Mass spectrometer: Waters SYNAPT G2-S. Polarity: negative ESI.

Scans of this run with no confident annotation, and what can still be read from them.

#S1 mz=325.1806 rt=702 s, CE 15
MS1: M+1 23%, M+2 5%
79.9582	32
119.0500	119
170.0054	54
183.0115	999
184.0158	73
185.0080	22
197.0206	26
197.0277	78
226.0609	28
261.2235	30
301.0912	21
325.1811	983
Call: Likely iron adduct ion: FeC12H33N2O4-. (p = 0.54)

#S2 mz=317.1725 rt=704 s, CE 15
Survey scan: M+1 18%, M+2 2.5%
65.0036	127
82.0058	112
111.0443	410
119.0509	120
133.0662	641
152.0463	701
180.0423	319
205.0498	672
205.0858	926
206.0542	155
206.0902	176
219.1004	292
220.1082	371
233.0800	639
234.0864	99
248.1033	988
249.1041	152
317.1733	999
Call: [M-H]- of C19H26O4, probably Cohulupone, CC(C)=CCC1(CC=C(C)C)C(=O)C(=O)C(C(=O)C(C)C)C1=O. (p = 0.74).
Annotated peaks: 317.1733: C19H25O4- (precursor); 233.0800: C13H13O4- (C6H12 lost); 205.0858: C12H13O3-; 205.0498: C11H9O4-; 133.0662: C9H9O-; 119.0509: C8H7O-; 111.0443: C6H7O2-; 65.0036: C4HO-
Possible structures for C19H26O4 [M-H]- (probability): Cohulupone, CC(C)=CCC1(CC=C(C)C)C(=O)C(=O)C(C(=O)C(C)C)C1=O, p=74%; other, p=26%

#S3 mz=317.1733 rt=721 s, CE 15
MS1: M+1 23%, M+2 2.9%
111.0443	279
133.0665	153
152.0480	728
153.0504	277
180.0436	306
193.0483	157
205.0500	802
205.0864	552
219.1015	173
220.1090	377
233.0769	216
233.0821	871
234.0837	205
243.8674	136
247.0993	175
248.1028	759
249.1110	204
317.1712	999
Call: Losses from the precursor: C5H8 to 249.1110. No formula scored well. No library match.

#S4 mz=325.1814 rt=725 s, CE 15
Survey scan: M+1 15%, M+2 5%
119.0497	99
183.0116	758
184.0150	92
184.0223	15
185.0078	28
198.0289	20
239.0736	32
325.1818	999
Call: Likely iron adduct ion: FeC12H33N2O4-. (p = 0.54)

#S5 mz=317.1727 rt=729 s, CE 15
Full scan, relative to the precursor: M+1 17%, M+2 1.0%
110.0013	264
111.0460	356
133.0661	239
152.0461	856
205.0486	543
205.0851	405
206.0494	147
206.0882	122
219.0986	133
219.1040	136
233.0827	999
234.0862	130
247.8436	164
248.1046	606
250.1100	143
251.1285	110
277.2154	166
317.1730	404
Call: Best ion formula, uncertain: C19H25O4-. A better scan would help confirm this.

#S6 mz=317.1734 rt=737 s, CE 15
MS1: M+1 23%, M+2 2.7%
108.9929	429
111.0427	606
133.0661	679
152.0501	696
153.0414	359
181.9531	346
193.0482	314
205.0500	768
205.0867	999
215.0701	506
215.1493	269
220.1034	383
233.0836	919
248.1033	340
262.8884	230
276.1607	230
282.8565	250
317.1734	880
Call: Best ion formula, uncertain: C19H25O4-. A better scan would help confirm this. Much of the strong signal is not assigned to this ion.

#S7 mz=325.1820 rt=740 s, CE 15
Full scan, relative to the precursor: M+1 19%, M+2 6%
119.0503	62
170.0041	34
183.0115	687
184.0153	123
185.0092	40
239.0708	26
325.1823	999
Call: Tentatively 4-dodecan-6-ylbenzenesulfonic acid, CCCCCCC(CCCCC)c1ccc(S(=O)(=O)O)cc1 or a related isomer (C18H30O3S, [M-H]-). Class: Benzene and substituted derivatives. A better scan would help confirm this. (p = 0.51).
Annotated peaks: 325.1823: C18H29O3S- (precursor); 183.0115: C8H7O3S-; 119.0503: C8H7O-
Possible structures for C18H30O3S [M-H]- (probability): 4-dodecan-3-ylbenzenesulfonic acid, CCCCCCCCCC(CC)c1ccc(S(=O)(=O)O)cc1, p=30%; 4-dodecan-2-ylbenzenesulfonic acid, CCCCCCCCCCC(C)c1ccc(S(=O)(=O)O)cc1, p=8%; 4-dodecan-6-ylbenzenesulfonic acid, CCCCCCC(CCCCC)c1ccc(S(=O)(=O)O)cc1, p=3%; 4-(4,6,8-trimethylnonan-3-yl)benzenesulfonic acid, CCC(c1ccc(S(=O)(=O)O)cc1)C(C)CC(C)CC(C)C, p=3%; other, p=56%

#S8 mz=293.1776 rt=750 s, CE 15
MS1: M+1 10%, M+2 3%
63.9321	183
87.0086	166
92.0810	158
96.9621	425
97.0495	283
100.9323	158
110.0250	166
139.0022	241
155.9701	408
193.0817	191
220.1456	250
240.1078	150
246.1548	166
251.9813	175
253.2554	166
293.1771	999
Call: Composition C14H29O4S-; not identified further. A better scan would help confirm this. Much of the strong signal is not assigned to this ion.

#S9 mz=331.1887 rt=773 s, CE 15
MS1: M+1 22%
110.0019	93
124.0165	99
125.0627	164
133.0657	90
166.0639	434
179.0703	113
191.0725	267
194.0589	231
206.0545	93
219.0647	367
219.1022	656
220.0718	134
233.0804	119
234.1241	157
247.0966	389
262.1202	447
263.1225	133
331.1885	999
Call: Best ion formula, uncertain: C20H27O4-. (p = 0.51).
Annotated peaks: 331.1885: C20H27O4- (precursor); 247.0966: C14H15O4- (C6H12 lost); 233.0804: C13H13O4- (C7H14 lost); 219.1022: C13H15O3-; 219.0647: C12H11O4-; 191.0725: C11H11O3-; 179.0703: C10H11O3-; 133.0657: C9H9O-

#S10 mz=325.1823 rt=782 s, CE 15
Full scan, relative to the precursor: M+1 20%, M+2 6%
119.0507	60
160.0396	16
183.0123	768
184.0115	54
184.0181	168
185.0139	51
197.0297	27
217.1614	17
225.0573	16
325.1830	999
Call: Tentatively 4-dodecan-6-ylbenzenesulfonic acid, CCCCCCC(CCCCC)c1ccc(S(=O)(=O)O)cc1 or a related isomer (C18H30O3S, [M-H]-). A better scan would help confirm this. (p = 0.51).
Annotated peaks: 325.1830: C18H29O3S- (precursor); 183.0123: C8H7O3S-; 119.0507: C8H7O-
Possible structures for C18H30O3S [M-H]- (probability): 4-dodecan-3-ylbenzenesulfonic acid, CCCCCCCCCC(CC)c1ccc(S(=O)(=O)O)cc1, p=30%; 4-dodecan-2-ylbenzenesulfonic acid, CCCCCCCCCCC(C)c1ccc(S(=O)(=O)O)cc1, p=8%; 4-dodecan-6-ylbenzenesulfonic acid, CCCCCCC(CCCCC)c1ccc(S(=O)(=O)O)cc1, p=3%; 4-(4,6,8-trimethylnonan-3-yl)benzenesulfonic acid, CCC(c1ccc(S(=O)(=O)O)cc1)C(C)CC(C)CC(C)C, p=3%; other, p=56%

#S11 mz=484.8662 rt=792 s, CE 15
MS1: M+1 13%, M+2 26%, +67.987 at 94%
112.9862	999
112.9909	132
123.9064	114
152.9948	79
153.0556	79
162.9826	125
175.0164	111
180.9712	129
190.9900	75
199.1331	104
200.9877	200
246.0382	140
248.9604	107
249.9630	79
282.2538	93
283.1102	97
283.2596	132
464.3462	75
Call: Likely salt cluster ion: C7H7O14Na4K2-. A better scan would help confirm this. (p = 0.75)

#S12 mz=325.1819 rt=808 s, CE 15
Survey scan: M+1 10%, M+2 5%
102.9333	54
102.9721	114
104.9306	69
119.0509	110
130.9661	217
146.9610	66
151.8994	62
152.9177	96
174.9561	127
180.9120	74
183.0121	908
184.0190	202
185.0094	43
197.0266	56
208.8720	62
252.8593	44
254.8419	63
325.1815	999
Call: C18H29O3S-; most likely C18H30O3S as [M-H]-. No structure assigned. A better scan would help confirm this. (p = 0.91).
Annotated peaks: 325.1815: C18H29O3S- (precursor); 197.0266: C9H9O3S-; 183.0121: C8H7O3S-; 119.0509: C8H7O-
Possible structures for C18H30O3S [M-H]- (probability): 4-dodecan-6-ylbenzenesulfonic acid, CCCCCCC(CCCCC)c1ccc(S(=O)(=O)O)cc1, p=21%; 4-dodecan-3-ylbenzenesulfonic acid, CCCCCCCCCC(CC)c1ccc(S(=O)(=O)O)cc1, p=12%; 4-dodecan-5-ylbenzenesulfonic acid, CCCCCCCC(CCCC)c1ccc(S(=O)(=O)O)cc1, p=10%; Dodecylbenzenesulfonic acid, CCCCCCCCCCCCc1ccc(S(=O)(=O)O)cc1, p=4%; 4-dodecan-4-ylbenzenesulfonic acid, CCCCCCCCC(CCC)c1ccc(S(=O)(=O)O)cc1, p=3%; other, p=50%

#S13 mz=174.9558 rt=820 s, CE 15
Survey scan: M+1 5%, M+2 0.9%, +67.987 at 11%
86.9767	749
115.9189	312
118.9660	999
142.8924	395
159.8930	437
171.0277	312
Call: Likely inorganic or metal-containing ion. A better scan would help confirm this. (p = 0.78)

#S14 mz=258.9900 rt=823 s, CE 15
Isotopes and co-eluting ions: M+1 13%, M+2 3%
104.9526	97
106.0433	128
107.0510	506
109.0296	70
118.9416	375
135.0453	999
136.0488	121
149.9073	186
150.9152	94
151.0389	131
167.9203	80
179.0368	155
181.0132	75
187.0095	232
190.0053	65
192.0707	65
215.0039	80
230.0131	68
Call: Best ion formula, uncertain: C9H7O7S-. (p = 0.59).
Annotated peaks: 215.0039: C8H7O5S- (CO2 lost); 181.0132: C8H5O5- (CH2O2S lost); 179.0368: C9H7O4- (SO3 lost); 151.0389: C8H7O3-; 135.0453: C8H7O2-; 109.0296: C6H5O2-; 107.0510: C7H7O-

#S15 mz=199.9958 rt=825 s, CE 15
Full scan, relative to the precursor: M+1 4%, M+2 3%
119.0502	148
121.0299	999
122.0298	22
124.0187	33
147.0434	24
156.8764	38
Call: Likely multiply charged ion. Another ion of the same compound would help confirm this. (p = 0.90)

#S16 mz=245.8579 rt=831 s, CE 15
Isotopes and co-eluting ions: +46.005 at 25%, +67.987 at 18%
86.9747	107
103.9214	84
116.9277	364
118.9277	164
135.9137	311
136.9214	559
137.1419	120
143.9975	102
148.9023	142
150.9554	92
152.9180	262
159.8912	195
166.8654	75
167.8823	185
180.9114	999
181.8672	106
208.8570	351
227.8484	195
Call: Likely inorganic or metal-containing ion. A better scan would help confirm this. (p = 0.77)

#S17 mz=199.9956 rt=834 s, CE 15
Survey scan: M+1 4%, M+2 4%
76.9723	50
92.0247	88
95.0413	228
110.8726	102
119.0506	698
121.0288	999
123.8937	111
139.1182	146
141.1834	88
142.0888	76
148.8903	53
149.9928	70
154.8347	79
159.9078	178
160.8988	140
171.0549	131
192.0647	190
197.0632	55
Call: Likely multiply charged ion. Another ion of the same compound would help confirm this. (p = 0.90)

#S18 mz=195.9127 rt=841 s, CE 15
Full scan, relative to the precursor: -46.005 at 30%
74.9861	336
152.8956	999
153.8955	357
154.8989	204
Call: Best ion formula, uncertain: C5HCl3NO-. Much of the strong signal is not assigned to this ion.

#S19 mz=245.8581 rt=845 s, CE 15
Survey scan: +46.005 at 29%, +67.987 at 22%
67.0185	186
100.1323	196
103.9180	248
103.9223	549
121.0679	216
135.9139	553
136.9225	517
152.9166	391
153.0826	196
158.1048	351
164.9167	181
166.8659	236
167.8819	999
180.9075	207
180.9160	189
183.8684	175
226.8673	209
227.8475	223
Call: Likely inorganic or metal-containing ion. A better scan would help confirm this. (p = 0.77)

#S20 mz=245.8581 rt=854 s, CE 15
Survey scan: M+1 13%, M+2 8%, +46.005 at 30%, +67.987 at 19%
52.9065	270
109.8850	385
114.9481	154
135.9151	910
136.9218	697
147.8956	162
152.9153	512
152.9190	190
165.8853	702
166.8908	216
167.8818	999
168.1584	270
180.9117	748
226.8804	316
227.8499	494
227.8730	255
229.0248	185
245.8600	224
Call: Likely inorganic or metal-containing ion. A better scan would help confirm this. (p = 0.78)

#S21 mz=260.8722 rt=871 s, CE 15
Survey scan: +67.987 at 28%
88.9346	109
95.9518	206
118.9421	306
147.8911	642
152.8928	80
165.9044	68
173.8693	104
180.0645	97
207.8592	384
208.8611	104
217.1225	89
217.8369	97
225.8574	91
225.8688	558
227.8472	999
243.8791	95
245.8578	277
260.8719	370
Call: Likely inorganic or metal-containing ion. (p = 0.80)

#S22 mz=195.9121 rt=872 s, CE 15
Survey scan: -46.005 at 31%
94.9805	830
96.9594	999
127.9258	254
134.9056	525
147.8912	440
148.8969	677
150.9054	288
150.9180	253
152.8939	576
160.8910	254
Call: Likely inorganic or metal-containing ion. A better scan would help confirm this. (p = 0.78)

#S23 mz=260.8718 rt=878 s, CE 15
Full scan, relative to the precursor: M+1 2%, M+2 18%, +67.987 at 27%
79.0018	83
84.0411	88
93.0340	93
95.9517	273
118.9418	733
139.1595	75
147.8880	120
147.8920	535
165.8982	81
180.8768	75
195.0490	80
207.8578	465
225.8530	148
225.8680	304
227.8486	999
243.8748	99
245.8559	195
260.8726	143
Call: Likely inorganic or metal-containing ion. (p = 0.80)

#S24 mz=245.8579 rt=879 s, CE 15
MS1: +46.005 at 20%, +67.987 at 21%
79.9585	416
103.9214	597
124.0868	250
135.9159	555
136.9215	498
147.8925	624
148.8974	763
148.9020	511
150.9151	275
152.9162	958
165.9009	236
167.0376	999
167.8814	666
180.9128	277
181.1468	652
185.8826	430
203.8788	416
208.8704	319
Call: Likely inorganic or metal-containing ion. A better scan would help confirm this. (p = 0.76)

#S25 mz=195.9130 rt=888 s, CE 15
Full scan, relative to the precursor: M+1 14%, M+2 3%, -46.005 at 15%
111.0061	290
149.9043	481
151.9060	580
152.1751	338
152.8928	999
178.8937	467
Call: Best ion formula, uncertain: C5HCl3NO-. Much of the strong signal is not assigned to this ion.
